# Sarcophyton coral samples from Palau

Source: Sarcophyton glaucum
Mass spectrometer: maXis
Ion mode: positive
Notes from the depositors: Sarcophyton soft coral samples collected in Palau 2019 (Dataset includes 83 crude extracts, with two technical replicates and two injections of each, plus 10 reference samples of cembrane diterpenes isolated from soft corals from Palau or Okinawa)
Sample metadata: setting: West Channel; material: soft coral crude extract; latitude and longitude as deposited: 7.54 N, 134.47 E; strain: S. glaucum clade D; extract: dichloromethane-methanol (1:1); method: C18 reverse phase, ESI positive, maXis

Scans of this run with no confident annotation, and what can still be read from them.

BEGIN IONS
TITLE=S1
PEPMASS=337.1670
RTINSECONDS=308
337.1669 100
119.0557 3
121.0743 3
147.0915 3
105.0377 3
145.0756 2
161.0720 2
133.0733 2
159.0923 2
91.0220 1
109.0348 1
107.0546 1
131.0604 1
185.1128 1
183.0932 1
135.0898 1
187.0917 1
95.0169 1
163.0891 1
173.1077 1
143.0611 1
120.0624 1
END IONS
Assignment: Small ions: 173.1077 C11H13N2+, 145.0756 C9H9N2+.

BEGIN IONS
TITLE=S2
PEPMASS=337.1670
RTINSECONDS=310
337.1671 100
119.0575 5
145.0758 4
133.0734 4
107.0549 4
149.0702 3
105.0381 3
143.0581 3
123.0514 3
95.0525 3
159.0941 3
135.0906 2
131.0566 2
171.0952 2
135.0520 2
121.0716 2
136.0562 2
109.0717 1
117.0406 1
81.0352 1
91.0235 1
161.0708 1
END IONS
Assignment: Small ions: 145.0758 C9H9N2+.

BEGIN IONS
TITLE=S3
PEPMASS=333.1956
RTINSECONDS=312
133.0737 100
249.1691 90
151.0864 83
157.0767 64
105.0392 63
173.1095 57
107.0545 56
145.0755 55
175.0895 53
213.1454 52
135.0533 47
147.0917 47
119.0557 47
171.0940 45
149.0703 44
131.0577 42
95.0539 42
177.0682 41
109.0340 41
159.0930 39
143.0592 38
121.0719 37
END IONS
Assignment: Small ions: 151.0864 C8H11N2O+, 145.0755 C9H9N2+.
